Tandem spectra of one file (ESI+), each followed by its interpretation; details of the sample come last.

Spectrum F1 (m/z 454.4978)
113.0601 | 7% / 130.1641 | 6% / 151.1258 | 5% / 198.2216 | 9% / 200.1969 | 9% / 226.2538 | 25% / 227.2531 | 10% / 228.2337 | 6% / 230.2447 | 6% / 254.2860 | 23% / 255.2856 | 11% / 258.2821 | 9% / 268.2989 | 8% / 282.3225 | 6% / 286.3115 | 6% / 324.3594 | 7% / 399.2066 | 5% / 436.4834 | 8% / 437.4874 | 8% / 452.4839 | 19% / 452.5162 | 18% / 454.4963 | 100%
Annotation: Best ion formula, uncertain: C30H64NO+. RT = 11.9 min

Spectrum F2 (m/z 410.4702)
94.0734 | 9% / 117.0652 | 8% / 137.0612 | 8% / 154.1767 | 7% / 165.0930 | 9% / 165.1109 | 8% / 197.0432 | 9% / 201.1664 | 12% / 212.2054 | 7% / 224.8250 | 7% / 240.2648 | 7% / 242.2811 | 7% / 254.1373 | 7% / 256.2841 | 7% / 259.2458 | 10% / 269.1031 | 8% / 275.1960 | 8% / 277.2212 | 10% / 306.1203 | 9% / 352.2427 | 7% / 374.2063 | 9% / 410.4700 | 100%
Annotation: Best ion formula, uncertain: C28H60N+. This scan alone may not settle the call. RT = 12.3 min

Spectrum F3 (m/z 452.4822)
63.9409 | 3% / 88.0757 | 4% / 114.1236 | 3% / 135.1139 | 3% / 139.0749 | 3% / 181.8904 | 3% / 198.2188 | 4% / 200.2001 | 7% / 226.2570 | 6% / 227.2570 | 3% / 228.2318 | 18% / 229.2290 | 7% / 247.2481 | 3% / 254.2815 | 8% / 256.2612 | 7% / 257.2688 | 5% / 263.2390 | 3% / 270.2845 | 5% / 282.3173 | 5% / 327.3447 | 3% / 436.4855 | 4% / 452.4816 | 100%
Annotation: Best ion formula, uncertain: C30H62NO+. RT = 11.6 min

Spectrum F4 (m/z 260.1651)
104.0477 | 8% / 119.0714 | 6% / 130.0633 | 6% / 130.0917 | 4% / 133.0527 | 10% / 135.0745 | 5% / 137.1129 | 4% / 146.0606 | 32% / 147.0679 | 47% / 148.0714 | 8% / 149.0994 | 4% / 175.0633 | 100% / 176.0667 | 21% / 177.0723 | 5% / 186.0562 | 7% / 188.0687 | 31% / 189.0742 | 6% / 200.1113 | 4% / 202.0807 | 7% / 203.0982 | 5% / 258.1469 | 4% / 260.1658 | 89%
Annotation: Ion C16H22NO2+, likely [M+H]+ of C16H21NO2; structure open. This scan alone may not settle the call. RT = 12.3 min.
Ranked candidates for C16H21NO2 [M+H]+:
- 2-heptyl-3-hydroxy-4(1H)-Quinolone, CCCCCCCc1nc2ccccc2c(O)c1O (0.14)
- not listed (0.86)
Annotated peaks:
- m/z 133.0527 C8H7NO+•
- m/z 146.0606 C9H8NO+ (loss of C7H14O)
- m/z 147.0679 C9H9NO+•
- m/z 175.0633 C10H9NO2+•
- m/z 260.1658 precursor

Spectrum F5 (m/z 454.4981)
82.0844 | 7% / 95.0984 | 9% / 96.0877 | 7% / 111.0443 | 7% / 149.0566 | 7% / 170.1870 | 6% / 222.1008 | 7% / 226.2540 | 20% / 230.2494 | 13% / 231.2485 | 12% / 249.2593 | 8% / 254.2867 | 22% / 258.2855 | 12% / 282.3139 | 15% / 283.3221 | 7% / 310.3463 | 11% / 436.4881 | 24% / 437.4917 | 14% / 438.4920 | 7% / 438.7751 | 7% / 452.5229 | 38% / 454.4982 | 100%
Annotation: Best ion formula, uncertain: C30H64NO+. RT = 12.4 min

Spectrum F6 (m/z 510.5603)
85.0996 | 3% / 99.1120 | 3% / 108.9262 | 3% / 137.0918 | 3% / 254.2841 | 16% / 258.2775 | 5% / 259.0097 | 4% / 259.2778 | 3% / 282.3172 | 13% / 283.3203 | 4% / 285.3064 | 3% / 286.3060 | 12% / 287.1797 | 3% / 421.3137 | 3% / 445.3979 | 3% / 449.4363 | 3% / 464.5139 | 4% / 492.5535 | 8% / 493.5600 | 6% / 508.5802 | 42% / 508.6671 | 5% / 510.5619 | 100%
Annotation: Best ion formula, uncertain: C34H72NO+. RT = 10.9 min

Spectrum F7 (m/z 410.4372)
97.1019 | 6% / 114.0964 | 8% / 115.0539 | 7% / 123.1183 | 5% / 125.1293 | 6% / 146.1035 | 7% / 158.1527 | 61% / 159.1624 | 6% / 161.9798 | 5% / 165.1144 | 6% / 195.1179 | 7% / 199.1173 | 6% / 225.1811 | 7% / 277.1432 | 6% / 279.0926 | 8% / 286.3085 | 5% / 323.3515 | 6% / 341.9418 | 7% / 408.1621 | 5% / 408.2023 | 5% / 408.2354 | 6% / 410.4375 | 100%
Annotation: Best ion formula, uncertain: C27H56NO+. This scan alone may not settle the call. RT = 12.8 min.
Annotated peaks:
- m/z 97.1019 C7H13+
- m/z 158.1527 C9H20NO+
- m/z 286.3085 C18H40NO+ (loss of C9H16)
- m/z 410.4375 precursor

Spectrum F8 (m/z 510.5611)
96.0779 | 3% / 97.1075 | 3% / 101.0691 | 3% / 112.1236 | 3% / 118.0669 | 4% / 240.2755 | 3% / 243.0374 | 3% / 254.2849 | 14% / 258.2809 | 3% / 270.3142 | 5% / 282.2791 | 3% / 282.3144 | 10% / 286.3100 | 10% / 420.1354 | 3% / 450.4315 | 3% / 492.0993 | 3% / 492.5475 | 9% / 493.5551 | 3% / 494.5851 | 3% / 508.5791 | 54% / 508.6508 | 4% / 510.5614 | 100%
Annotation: Best ion formula, uncertain: C34H72NO+. RT = 11.4 min

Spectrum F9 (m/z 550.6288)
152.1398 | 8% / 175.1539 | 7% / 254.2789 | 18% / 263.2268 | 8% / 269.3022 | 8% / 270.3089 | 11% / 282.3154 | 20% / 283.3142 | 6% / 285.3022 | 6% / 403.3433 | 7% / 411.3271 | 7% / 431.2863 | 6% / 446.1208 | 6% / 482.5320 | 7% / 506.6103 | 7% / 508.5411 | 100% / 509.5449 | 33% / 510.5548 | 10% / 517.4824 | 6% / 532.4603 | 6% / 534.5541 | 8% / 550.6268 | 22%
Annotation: Best ion formula, uncertain: C38H80N+. Much of the strong signal is not assigned to this ion. RT = 12.4 min

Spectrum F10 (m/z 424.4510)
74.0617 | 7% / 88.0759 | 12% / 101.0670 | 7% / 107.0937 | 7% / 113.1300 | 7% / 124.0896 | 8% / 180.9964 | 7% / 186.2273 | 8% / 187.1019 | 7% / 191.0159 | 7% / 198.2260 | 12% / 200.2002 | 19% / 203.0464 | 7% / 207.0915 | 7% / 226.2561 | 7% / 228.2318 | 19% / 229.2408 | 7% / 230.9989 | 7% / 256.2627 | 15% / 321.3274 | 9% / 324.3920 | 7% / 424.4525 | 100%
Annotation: Best ion formula, uncertain: C28H58NO+. RT = 12.8 min

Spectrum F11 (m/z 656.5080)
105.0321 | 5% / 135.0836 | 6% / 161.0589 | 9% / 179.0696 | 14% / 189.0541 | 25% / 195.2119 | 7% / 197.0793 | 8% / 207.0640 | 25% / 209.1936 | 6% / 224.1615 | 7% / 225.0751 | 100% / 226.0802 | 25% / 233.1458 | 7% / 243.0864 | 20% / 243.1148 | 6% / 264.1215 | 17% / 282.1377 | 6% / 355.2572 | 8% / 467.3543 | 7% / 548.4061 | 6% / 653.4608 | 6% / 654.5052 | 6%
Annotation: Ion C37H70NO8+, likely [M+NH4]+ of C37H66O8; structure open. This scan alone may not settle the call. RT = 11.7 min.
Annotated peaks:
- m/z 105.0321 C7H5O+
- m/z 161.0589 C10H9O2+
- m/z 179.0696 C10H11O3+
- m/z 189.0541 C11H9O3+
- m/z 195.2119 C14H27+
- m/z 197.0793 C10H13O4+
- m/z 207.0640 C11H11O4+
- m/z 225.0751 C11H13O5+
- m/z 243.0864 C11H15O6+
- m/z 243.1148 C19H15+
- m/z 264.1215 C14H18NO4+
- m/z 467.3543 C24H51O8+ (loss of C13H19N)

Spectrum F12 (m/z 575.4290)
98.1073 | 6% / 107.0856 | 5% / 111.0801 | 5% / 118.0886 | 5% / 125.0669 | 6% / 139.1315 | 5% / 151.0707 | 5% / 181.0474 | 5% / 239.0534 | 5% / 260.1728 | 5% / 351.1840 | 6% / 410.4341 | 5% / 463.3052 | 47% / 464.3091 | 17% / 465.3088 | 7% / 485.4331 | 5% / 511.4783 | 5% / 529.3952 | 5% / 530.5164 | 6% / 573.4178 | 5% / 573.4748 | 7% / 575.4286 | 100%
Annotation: Best ion formula, uncertain: C33H60NaO6+. RT = 12.1 min

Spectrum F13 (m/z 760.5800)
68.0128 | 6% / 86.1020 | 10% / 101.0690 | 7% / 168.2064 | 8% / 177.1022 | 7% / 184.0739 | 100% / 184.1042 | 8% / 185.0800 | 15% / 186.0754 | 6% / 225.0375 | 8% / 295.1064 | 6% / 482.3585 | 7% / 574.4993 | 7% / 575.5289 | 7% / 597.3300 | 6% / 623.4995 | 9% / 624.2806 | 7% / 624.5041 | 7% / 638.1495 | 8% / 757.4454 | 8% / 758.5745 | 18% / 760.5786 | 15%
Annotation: Best ion formula, uncertain: C42H83NO8P+. Likely class: Glycerophospholipids. RT = 12.6 min.
Annotated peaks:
- m/z 68.0128 C3H2NO+
- m/z 184.0739 C5H15NO4P+
- m/z 482.3585 C24H53NO6P+

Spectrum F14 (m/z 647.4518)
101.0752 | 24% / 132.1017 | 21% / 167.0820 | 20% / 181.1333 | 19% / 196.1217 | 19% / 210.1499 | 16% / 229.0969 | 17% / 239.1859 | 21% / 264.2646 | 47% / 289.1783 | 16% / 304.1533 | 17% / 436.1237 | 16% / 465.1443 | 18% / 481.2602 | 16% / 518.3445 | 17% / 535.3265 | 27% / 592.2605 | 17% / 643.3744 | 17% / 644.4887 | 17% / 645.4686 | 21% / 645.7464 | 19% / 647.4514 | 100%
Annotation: Best ion formula, uncertain: C36H64NaO8+. Another ion of the same compound would help confirm this. Much of the strong signal is not assigned to this ion. RT = 11.3 min

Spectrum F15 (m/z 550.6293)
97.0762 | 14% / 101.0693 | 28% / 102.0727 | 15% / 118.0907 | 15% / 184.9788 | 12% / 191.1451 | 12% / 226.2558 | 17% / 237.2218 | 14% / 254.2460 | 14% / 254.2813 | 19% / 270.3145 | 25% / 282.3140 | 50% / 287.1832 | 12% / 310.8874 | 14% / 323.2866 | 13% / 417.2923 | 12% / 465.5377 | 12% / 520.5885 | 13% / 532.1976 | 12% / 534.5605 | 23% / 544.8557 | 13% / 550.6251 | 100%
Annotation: Best ion formula, uncertain: C38H80N+. Much of the strong signal is not assigned to this ion. RT = 11.7 min

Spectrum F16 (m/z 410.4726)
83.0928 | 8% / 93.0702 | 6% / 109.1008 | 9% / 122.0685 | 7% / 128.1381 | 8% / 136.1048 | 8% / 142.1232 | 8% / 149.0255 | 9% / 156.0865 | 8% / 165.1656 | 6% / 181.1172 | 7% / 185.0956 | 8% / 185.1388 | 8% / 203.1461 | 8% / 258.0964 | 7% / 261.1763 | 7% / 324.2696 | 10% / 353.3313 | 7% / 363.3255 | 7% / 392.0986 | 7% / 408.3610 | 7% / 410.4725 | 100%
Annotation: Best ion formula, uncertain: C28H60N+. RT = 11.3 min

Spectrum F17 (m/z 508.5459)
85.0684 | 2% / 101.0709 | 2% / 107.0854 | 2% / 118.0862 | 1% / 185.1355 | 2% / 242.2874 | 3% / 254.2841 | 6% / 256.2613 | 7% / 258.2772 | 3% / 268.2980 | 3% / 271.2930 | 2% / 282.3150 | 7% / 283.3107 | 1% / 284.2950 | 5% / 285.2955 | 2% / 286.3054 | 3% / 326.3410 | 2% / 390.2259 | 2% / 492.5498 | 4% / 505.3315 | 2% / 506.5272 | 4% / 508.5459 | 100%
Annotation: Best ion formula, uncertain: C34H70NO+. RT = 11.9 min

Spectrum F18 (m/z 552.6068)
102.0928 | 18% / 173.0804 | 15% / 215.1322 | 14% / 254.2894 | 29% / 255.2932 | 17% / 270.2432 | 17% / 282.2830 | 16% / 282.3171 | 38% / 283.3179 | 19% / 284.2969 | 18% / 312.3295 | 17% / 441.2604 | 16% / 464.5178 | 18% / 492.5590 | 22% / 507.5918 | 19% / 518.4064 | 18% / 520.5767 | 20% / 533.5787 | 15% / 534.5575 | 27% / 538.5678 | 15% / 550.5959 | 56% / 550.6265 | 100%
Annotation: Best ion formula, uncertain: C37H78NO+. Much of the strong signal is not assigned to this ion. RT = 11.4 min

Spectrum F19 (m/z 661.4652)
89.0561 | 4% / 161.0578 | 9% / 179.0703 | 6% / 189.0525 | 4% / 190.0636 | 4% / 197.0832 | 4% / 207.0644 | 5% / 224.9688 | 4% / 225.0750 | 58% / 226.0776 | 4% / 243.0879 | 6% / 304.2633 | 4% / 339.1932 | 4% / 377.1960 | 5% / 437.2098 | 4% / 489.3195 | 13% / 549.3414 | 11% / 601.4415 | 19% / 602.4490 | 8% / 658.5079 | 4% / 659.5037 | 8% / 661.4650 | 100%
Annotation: Ion C37H66NaO8+, likely [M+Na]+ of C37H66O8; structure open. Another ion of the same compound would help confirm this. RT = 11.7 min.
Annotated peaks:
- m/z 161.0578 C8H10NaO2+
- m/z 179.0703 C10H11O3+
- m/z 189.0525 C9H10NaO3+
- m/z 207.0644 C11H11O4+
- m/z 225.0750 C11H13O5+
- m/z 489.3195 C27H46NaO6+ (loss of C10H20O2)
- m/z 549.3414 C29H50NaO8+ (loss of C8H16)
- m/z 601.4415 C35H62NaO6+ (loss of C2H4O2)
- m/z 661.4650 precursor

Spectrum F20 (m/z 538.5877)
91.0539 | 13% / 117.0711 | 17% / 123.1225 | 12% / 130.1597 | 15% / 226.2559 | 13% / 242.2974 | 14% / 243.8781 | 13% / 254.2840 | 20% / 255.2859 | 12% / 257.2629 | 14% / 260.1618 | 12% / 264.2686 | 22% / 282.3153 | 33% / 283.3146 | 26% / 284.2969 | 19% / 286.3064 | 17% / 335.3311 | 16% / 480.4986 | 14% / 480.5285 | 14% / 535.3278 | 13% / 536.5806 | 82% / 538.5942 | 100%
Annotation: Best ion formula, uncertain: C36H76NO+. This scan alone may not settle the call. RT = 12.1 min

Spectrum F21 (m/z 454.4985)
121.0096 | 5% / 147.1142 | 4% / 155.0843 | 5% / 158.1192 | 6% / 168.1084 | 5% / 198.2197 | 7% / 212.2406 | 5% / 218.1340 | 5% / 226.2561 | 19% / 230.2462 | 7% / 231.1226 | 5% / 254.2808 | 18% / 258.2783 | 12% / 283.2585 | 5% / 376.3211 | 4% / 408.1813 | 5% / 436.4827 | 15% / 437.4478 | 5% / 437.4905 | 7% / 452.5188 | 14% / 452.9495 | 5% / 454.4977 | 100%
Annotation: Best ion formula, uncertain: C30H64NO+. RT = 13.0 min

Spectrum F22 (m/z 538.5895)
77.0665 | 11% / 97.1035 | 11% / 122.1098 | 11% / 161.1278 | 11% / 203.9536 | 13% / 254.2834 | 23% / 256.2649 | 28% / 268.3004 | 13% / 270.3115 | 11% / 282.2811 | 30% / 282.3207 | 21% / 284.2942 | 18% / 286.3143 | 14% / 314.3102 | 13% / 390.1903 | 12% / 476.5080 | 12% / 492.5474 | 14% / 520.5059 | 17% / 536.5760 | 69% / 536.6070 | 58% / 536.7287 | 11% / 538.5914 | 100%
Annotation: Best ion formula, uncertain: C36H76NO+. This scan alone may not settle the call. RT = 12.6 min

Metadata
Species: Pseudomonas aeruginosa
Instrument: maXis
Sample metadata: strain: PACF08; treatment: no bicarbonate (control)
Title: Bicarbonate and Pseudomonas 3D
